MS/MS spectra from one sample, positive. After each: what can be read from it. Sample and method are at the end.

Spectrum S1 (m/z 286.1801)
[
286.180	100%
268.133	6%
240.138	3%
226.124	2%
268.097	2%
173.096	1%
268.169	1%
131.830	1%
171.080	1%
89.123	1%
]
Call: Ion formula probably C18H24NO2+. Eluted at 259 s.

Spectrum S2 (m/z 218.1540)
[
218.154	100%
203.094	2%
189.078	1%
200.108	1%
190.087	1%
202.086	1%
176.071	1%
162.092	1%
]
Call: Ion formula probably C14H20NO+. Another ion of the same compound would help confirm this. Eluted at 260 s.

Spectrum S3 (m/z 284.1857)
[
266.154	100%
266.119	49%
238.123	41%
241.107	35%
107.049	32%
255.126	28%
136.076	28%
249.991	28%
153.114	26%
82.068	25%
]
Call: Ion formula probably C15H26NO4+. Another ion of the same compound would help confirm this. Eluted at 263 s.

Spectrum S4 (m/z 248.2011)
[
248.201	100% [C16H26NO+ (precursor)]
124.076	13% [C7H10NO+]
124.086	2%
125.091	2%
230.118	1%
121.065	1% [C8H9O+]
161.097	1% [C11H13O+]
207.103	1%
220.745	1%
143.855	1%
]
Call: Tentatively COc1ccc(NCC(C)CCC=C(C)C)cc1 (C16H25NO, [M+H]+). (p = 0.58). Eluted at 264 s.
Structure candidates for C16H25NO [M+H]+, most likely first: COc1ccc(NCC(C)CCC=C(C)C)cc1 58%; CCCCCC=CCCCNc1ccc(O)cc1 5%; none of these 37%

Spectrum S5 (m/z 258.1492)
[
258.149	100% [C16H20NO2+ (precursor)]
240.139	4% [C16H18NO+]
240.102	3%
202.086	3% [C12H12NO2+]
216.101	2% [C13H14NO2+]
122.060	2% [C7H8NO+]
138.962	1%
141.861	1%
50.964	1%
]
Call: Ion formula probably C16H20NO2+. (p = 0.83). Eluted at 264 s.
Structure candidates for C16H19NO2 [M+H]+, most likely first: Cc1cc2c3c(c1C)C(=O)C(=O)N3C(C)(C)CC2C 42%; CCc1cc2c3c(c1)C(C)CC(C)(C)N3C(=O)C2=O 11%; CC1CC1(C)c1cc(C(=O)O)cc(C(C)(C)C#N)c1 5%; none of these 42%

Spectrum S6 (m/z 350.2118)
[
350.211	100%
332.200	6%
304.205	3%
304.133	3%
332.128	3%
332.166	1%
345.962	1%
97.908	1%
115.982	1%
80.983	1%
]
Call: Ion formula probably C23H28NO2+. Eluted at 274 s.

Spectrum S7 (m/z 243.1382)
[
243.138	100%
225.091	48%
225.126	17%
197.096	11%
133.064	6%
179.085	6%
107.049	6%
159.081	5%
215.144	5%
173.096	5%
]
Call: The ion is C16H19O2+. Eluted at 278 s.

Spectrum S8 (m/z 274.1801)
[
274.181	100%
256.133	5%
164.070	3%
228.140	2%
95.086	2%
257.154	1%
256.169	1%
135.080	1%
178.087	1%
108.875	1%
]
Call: C17H24NO2+; most likely C17H23NO2 as [M+H]+. No structure assigned. Eluted at 279 s.

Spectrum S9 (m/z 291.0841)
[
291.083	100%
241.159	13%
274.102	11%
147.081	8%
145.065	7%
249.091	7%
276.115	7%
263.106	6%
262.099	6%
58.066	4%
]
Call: Ion formula probably C13H16NaO6+. Another ion of the same compound would help confirm this. Eluted at 282 s.

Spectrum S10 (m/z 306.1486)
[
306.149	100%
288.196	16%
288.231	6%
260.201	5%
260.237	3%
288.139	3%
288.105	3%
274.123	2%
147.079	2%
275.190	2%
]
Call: Ion formula probably C20H20NO2+. Another ion of the same compound would help confirm this. Eluted at 284 s.

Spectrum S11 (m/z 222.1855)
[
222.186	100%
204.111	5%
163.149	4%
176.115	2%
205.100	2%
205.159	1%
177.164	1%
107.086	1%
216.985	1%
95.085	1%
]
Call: The ion is C14H24NO+. Eluted at 290 s.

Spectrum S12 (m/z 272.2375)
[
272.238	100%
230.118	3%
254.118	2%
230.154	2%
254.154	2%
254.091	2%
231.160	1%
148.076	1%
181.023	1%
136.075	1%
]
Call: Ion formula probably C19H30N+. Another ion of the same compound would help confirm this. Eluted at 290 s.

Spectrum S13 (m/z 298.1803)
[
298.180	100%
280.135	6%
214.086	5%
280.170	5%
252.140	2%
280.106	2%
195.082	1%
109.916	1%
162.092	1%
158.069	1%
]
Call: Ion formula probably C19H24NO2+. Eluted at 292 s.

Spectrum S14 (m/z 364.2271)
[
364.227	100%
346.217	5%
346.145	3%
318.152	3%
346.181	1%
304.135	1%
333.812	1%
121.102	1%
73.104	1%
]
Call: Ion formula probably C24H30NO2+. Another ion of the same compound would help confirm this. Eluted at 294 s.

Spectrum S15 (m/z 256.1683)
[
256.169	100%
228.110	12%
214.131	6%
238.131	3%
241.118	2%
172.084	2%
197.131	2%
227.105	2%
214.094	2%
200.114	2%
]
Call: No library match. No formula scored well. Eluted at 312 s.

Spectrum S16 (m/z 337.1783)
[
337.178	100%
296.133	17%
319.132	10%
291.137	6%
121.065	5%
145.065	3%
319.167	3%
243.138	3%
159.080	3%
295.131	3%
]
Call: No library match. No formula scored well. Mass differences fit H2O to 319.167, C3H6 to 295.131, C2H6O to 291.137. Small ions: 121.065 C8H9O+. Eluted at 313 s.

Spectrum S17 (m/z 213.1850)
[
137.132	100% [C10H17+]
95.086	95% [C7H11+]
97.101	77% [C7H13+]
195.081	47%
81.070	45% [C6H9+]
213.184	40% [C13H25O2+ (precursor)]
121.101	32%
177.164	29% [C13H21+]
135.117	25% [C10H15+]
69.070	22% [C5H9+]
]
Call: C13H25O2+; most likely C13H24O2 as [M+H]+. No structure assigned. (p = 0.87). Eluted at 314 s.

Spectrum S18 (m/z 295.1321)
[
295.132	100% [C19H19O3+ (precursor)]
277.123	5% [C19H17O2+]
121.065	4% [C8H9O+]
263.107	4% [C18H15O2+]
249.127	4% [C18H17O+]
222.103	3% [C16H14O+•]
235.112	3% [C17H15O+]
107.049	2% [C7H7O+]
209.096	2% [C15H13O+]
265.123	2% [C18H17O2+]
]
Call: Ion formula probably C19H19O3+. (p = 0.64). Eluted at 316 s.

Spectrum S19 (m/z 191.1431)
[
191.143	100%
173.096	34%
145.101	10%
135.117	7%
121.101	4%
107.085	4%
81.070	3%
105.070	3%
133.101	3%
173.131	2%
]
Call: The ion is C13H19O+. Eluted at 317 s.

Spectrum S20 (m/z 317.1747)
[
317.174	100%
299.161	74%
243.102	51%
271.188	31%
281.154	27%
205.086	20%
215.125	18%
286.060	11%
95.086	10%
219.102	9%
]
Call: C19H25O4+; most likely C19H24O4 as [M+H]+. No structure assigned. Eluted at 319 s.

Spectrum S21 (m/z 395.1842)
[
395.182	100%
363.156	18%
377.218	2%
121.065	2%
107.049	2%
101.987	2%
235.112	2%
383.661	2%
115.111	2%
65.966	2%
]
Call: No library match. No formula scored well. Small ions: 121.065 C8H9O+, 107.049 C7H7O+. Eluted at 319 s.

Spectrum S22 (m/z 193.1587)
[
193.159	100% [C13H21O+ (precursor)]
175.148	11% [C13H19+]
69.070	10% [C5H9+]
97.065	9% [C6H9O+]
137.096	9% [C9H13O+]
135.117	5% [C10H15+]
123.080	5% [C8H11O+]
125.096	4% [C8H13O+]
119.086	4% [C9H11+]
147.038	4%
]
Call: Tentatively Ionone, CC(=O)C=CC1C(C)=CCCC1(C)C (C13H20O, [M+H]+). (p = 0.53). Eluted at 323 s.
Structure candidates for C13H20O [M+H]+, most likely first: Ionone, CC(=O)C=CC1C(C)=CCCC1(C)C 53%; Cycloionone, CC1=CC=C2C(C)(C)CCCC2(C)O1 6%; none of these 41%

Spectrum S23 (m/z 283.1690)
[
283.169	100% [C19H23O2+ (precursor)]
265.123	37%
223.112	15% [C16H15O+]
69.034	15% [C4H5O+]
265.158	14% [C19H21O+]
189.091	11% [C12H13O2+]
237.128	10% [C17H17O+]
209.096	9% [C15H13O+]
121.065	9% [C8H9O+]
247.112	8%
]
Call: The ion is C19H23O2+. (p = 0.96). Eluted at 327 s.
Structure candidates, most likely first: 3-hydroxy-9,10-secoandrosta-1,3,5(10)-triene-9,17-dione, Cc1ccc(O)cc1CCC1C(=O)CCC2(C)C(=O)CCC12 as [M+H-H2O]+ 6%; Testolactone, CC12CCC3C(CCC4=CC(=O)C=CC43C)C1CCC(=O)O2 as [M+H-H2O]+ 5%; CC12C=CC(=O)C=C1CCC1C2C(O)CC2(C)C(=O)CCC12 as [M+H-H2O]+ 4%; 16-Oxokahweol, CC12C=Cc3occc3C1CCC13CC(=O)C(CCC12)C3 as [M+H]+ 3%; none of these 82%

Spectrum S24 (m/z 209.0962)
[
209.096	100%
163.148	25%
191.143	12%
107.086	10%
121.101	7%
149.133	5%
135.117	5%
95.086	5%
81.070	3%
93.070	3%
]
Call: Ion formula probably C15H13O+. Eluted at 328 s.

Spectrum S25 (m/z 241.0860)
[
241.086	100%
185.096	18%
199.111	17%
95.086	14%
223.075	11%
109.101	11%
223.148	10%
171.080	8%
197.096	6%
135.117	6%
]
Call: The ion is C15H13O3+. Eluted at 329 s.

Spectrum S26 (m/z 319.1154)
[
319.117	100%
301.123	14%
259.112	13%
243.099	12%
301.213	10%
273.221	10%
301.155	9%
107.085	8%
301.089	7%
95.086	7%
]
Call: Ion formula probably C15H20NaO6+. Eluted at 332 s.

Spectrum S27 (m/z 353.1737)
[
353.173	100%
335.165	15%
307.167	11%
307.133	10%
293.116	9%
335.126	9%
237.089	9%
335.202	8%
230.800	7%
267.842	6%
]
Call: Ion formula probably C20H26NaO4+. Another ion of the same compound would help confirm this. Eluted at 333 s.

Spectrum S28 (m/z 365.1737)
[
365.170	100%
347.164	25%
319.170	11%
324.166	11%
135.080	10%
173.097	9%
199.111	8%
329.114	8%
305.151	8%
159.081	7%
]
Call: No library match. No formula scored well. Mass differences fit H2O to 347.164. Small ions: 135.080 C9H11O+. Eluted at 333 s.

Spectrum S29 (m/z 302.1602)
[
123.117	100% [C9H15+]
284.166	44%
83.049	42% [C5H7O+]
284.202	28%
105.021	21%
164.199	19%
245.954	18%
253.721	18%
157.930	17%
]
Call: C14H24NO6+; most likely C14H23NO6 as [M+H]+. No structure assigned. Class: Fatty Acyls. Another ion of the same compound would help confirm this. (p = 0.87). Eluted at 339 s.

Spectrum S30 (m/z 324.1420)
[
155.031	100% [C5H8NaO4+]
123.117	68% [C9H15+]
277.140	63%
306.151	32%
81.070	26% [C6H9+]
115.039	15% [C5H7O3+]
306.243	14%
306.185	13%
264.145	12% [C11H22NO6+]
278.161	12%
]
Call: C14H23NNaO6+; most likely C14H23NO6 as [M+Na]+. No structure assigned. (p = 0.89). Eluted at 340 s.

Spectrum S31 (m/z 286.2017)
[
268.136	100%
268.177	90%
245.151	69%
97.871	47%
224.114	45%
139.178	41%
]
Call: Ion formula probably C15H28NO4+. Another ion of the same compound would help confirm this. Eluted at 343 s.

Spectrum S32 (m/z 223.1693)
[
177.164	100% [C13H21+]
223.169	45% [C14H23O2+ (precursor)]
121.101	19% [C9H13+]
81.070	18% [C6H9+]
107.086	16% [C8H11+]
95.085	10% [C7H11+]
205.159	8% [C14H21O+]
195.117	6%
135.117	6% [C10H15+]
208.088	4%
]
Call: C14H23O2+; most likely C14H22O2 as [M+H]+. No structure assigned. (p = 0.83). Eluted at 349 s.

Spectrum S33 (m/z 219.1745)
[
219.174	100% [C15H23O+ (precursor)]
173.132	13% [C13H17+]
201.127	11%
109.101	2% [C8H13+]
163.112	2% [C11H15O+]
121.101	2% [C9H13+]
135.080	2% [C9H11O+]
95.086	1% [C7H11+]
159.117	1% [C12H15+]
159.080	1%
]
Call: C15H23O+; most likely C15H22O as [M+H]+. No structure assigned. (p = 0.75). Eluted at 352 s.

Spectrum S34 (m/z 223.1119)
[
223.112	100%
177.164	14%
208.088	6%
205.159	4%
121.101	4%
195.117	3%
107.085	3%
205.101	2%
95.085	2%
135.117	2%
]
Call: The ion is C16H15O+. Another ion of the same compound would help confirm this. Eluted at 354 s.

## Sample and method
Source given for the study: environmental samples
Instrument: Q Exactive
Sample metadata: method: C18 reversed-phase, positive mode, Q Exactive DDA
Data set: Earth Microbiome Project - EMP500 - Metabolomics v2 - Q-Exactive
